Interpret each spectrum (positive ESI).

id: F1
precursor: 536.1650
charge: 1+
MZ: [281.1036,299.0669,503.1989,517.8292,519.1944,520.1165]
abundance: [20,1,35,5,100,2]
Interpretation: Reads as siloxane background ion. This scan alone may not settle the call. RT 45.9 min.

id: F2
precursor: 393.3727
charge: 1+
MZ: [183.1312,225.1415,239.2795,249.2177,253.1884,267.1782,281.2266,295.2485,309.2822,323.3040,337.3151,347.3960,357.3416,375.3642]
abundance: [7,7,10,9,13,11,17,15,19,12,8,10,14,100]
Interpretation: Tentative composition C26H49O2+. Some main peaks are unassigned, so the spectrum may be mixed. RT 45.0 min.

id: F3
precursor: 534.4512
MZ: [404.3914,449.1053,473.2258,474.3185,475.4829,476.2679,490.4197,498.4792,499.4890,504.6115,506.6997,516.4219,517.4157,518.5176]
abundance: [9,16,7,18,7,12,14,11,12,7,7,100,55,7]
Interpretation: Tentative composition C33H60NO4+. This scan alone may not settle the call. RT 44.1 min.

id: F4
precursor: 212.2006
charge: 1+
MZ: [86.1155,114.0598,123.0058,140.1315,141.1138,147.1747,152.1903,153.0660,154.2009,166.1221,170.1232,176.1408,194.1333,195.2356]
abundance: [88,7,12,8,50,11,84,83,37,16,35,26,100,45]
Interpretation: Tentative composition C13H26NO+. Some main peaks are unassigned, so the spectrum may be mixed. RT 44.1 min.

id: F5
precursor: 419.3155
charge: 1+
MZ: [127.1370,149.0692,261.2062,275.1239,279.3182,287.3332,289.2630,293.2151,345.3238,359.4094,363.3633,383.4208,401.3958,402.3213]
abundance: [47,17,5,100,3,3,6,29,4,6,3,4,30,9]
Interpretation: The ion is C26H43O4+. This scan alone may not settle the call. Some main peaks are unassigned, so the spectrum may be mixed. RT 44.6 min.

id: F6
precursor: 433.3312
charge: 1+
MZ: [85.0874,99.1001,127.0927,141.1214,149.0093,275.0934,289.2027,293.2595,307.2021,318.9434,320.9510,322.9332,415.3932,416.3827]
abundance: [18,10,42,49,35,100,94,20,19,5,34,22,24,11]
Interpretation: Tentative composition C27H45O4+. This scan alone may not settle the call. Some main peaks are unassigned, so the spectrum may be mixed. RT 44.5 min.

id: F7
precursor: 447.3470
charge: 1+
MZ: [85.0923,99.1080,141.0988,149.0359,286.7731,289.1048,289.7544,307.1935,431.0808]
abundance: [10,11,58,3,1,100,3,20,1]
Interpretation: Tentative composition C28H47O4+. This scan alone may not settle the call. Some main peaks are unassigned, so the spectrum may be mixed. RT 46.3 min.

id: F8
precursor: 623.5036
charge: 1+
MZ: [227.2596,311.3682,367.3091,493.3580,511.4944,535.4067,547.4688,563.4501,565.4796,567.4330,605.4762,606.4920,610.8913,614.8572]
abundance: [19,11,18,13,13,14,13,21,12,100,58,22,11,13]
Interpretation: Tentative composition C41H67O4+. This scan alone may not settle the call. Some main peaks are unassigned, so the spectrum may be mixed. RT 44.4 min.

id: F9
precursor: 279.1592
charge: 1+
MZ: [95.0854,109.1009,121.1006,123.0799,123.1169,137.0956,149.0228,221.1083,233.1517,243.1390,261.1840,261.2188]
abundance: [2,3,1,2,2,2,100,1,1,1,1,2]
annotation: [null,null,null,null,null,null,"C8H5O3+ (loss of C8H18O)",null,null,null,null,null]
Interpretation: Tentatively Dibutyl phthalate, CCCCOC(=O)c1ccccc1C(=O)OCCCC or a related isomer (C16H22O4, [M+H]+). Class: Benzene and substituted derivatives. RT 45.6 min.
Structure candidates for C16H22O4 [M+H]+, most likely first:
  Dibutyl phthalate, CCCCOC(=O)c1ccccc1C(=O)OCCCC 0.52
  Diisobutyl phthalate, CC(C)COC(=O)c1ccccc1C(=O)OCC(C)C 0.07
  MEHP, CCCCC(CC)COC(=O)c1ccccc1C(=O)O 0.05
  something else 0.36

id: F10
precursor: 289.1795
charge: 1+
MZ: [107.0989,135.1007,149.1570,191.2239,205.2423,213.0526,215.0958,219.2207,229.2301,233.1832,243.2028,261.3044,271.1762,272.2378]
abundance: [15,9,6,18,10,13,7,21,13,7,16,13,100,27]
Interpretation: Tentative composition C18H25O3+. This scan alone may not settle the call. Some main peaks are unassigned, so the spectrum may be mixed. RT 46.1 min.

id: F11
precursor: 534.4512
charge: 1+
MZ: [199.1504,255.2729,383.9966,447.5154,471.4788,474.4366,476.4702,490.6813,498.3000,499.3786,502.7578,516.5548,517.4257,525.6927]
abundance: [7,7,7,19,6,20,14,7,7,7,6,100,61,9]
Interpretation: Tentative composition C33H60NO4+. RT 45.1 min.

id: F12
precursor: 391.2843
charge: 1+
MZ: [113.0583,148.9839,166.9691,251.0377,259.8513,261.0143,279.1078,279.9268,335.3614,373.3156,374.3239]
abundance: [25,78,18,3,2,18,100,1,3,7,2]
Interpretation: Tentative composition C24H39O4+. Some main peaks are unassigned, so the spectrum may be mixed. RT 44.5 min.

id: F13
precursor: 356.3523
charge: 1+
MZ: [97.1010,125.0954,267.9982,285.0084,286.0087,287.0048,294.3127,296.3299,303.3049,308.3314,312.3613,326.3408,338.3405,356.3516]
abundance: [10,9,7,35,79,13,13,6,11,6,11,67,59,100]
annotation: ["C7H13+","C8H13O+",null,null,null,null,null,"C20H42N+ (loss of C2H4O2)","C22H39+ (loss of 2 H2O + NH3)","C21H42N+ (loss of CH4O2)","C21H46N+ (loss of CO2)","C21H44NO+ (loss of CH2O)","C22H44NO+ (loss of H2O)","C22H46NO2+ precursor"]
Interpretation: Ion C22H46NO2+, likely [M+H]+ of C22H45NO2; structure open. RT 44.8 min.

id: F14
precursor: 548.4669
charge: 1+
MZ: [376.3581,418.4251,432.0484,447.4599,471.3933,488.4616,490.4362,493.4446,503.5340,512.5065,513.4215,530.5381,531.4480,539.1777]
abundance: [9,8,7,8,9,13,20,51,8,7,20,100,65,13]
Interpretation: Tentative composition C34H62NO4+. RT 45.5 min.

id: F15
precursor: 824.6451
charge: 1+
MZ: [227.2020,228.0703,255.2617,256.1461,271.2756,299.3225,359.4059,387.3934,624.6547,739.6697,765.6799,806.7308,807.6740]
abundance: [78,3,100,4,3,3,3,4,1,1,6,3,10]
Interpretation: Tentative composition C44H90NO12+. This scan alone may not settle the call. Some main peaks are unassigned, so the spectrum may be mixed. RT 44.7 min.

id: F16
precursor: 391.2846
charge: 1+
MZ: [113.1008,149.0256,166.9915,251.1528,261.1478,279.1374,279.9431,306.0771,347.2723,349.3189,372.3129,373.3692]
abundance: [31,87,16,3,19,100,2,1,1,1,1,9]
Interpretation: Tentative composition C24H39O4+. Some main peaks are unassigned, so the spectrum may be mixed. RT 45.5 min.

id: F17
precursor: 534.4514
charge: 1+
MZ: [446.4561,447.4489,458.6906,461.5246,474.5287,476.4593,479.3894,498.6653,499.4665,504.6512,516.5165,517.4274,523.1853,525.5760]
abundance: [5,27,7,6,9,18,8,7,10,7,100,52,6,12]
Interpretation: Tentative composition C33H60NO4+. RT 46.2 min.

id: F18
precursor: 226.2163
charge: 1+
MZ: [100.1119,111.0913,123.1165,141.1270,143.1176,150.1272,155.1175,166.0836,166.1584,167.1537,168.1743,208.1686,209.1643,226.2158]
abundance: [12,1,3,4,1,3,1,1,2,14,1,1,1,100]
annotation: ["C6H14N+ (loss of C8H14O)",null,"C9H15+ (loss of C5H13NO)","C9H17O+ (loss of C5H11N)",null,null,null,null,"C11H20N+ (loss of C3H8O)",null,"C11H22N+ (loss of C3H6O)",null,null,"C14H28NO+ precursor"]
Interpretation: Tentative composition C14H28NO+. This scan alone may not settle the call. RT 45.7 min.

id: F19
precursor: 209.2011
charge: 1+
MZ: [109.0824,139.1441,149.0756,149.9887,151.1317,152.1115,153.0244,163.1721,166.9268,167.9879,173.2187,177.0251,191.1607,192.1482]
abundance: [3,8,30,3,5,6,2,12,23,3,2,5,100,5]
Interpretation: Tentative composition C13H25N2+. This scan alone may not settle the call. Some main peaks are unassigned, so the spectrum may be mixed. RT 44.2 min.

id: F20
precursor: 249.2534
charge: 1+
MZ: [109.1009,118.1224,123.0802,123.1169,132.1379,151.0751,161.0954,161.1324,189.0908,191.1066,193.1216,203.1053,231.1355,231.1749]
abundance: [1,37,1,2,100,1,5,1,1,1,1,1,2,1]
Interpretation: Fragments with one fitting formula: 132.1379 C7H18NO+, 118.1224 C6H16NO+. RT 45.2 min.

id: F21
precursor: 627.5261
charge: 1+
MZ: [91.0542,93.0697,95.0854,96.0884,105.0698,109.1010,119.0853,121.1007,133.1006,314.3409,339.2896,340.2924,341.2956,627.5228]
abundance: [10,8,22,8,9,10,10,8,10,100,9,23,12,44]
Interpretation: Fragments with one fitting formula: 133.1006 C10H13+, 121.1007 C9H13+, 119.0853 C9H11+, 109.1010 C8H13+, 105.0698 C8H9+, 95.0854 C7H11+, 93.0697 C7H9+, 91.0542 C7H7+. RT 45.9 min.

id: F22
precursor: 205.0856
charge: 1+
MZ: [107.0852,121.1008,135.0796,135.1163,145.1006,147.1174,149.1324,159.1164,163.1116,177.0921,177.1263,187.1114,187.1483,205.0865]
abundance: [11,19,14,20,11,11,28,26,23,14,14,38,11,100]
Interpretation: Tentative composition C12H13O3+. RT 46.1 min.

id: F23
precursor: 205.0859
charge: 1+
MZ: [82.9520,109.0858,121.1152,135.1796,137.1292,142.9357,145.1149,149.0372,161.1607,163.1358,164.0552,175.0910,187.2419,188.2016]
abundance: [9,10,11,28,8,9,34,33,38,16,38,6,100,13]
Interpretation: Tentative composition C12H13O3+. This scan alone may not settle the call. Some main peaks are unassigned, so the spectrum may be mixed. RT 45.0 min.

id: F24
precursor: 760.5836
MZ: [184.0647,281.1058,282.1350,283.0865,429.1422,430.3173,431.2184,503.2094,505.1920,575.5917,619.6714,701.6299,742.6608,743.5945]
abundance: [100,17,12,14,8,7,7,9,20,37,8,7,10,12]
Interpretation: Tentative composition C42H83NO8P+. Class: Glycerophospholipids. RT 45.2 min.

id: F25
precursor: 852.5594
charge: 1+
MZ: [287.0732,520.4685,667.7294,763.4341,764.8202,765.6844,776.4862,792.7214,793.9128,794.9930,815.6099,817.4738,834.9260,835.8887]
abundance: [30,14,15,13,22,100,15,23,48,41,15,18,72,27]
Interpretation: Tentative composition C43H83NO13P+. Another ion of the same compound would help confirm this. Some main peaks are unassigned, so the spectrum may be mixed. RT 44.3 min.

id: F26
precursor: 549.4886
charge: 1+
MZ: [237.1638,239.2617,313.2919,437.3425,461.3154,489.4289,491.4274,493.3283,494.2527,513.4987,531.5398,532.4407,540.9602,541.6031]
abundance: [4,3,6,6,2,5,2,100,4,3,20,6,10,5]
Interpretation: Tentative composition C35H65O4+. This scan alone may not settle the call. Some main peaks are unassigned, so the spectrum may be mixed. RT 44.4 min.

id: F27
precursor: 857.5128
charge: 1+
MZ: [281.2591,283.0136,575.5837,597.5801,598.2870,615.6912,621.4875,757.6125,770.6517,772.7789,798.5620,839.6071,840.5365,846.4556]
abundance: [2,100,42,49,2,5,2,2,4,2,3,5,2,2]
annotation: [null,null,null,"C38H77O4+",null,null,null,null,null,null,null,null,null,null]
Interpretation: Tentative composition C43H79NaO13P+. This scan alone may not settle the call. RT 44.3 min.

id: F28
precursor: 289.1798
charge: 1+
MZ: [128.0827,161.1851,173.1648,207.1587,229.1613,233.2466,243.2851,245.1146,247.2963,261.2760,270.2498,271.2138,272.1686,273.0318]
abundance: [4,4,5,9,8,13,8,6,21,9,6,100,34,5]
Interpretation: Tentative composition C18H25O3+. This scan alone may not settle the call. Some main peaks are unassigned, so the spectrum may be mixed. RT 45.1 min.

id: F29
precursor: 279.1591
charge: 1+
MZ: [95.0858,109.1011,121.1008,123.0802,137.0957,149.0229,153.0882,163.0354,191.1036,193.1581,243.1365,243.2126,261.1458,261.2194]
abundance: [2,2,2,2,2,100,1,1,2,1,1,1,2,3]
annotation: [null,null,null,null,null,"C8H5O3+ (loss of C8H18O)",null,null,null,null,null,null,null,null]
Interpretation: Tentatively Dibutyl phthalate, CCCCOC(=O)c1ccccc1C(=O)OCCCC or a related isomer (C16H22O4, [M+H]+). Class: Benzene and substituted derivatives. RT 44.5 min.
Structure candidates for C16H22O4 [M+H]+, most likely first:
  Dibutyl phthalate, CCCCOC(=O)c1ccccc1C(=O)OCCCC 0.51
  Diisobutyl phthalate, CC(C)COC(=O)c1ccccc1C(=O)OCC(C)C 0.07
  MEHP, CCCCC(CC)COC(=O)c1ccccc1C(=O)O 0.05
  something else 0.37

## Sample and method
Source: Homo sapiens
Acquired on: LTQ Orbitrap Velos
Preparation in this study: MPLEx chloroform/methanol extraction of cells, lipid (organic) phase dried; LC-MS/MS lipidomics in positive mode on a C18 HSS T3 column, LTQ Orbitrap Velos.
This injection: time: 12 h; material: primary lung fibroblasts; treatment: mock infection (control); method: lipidomics LC-MS/MS, HSST3 column, positive mode
Title: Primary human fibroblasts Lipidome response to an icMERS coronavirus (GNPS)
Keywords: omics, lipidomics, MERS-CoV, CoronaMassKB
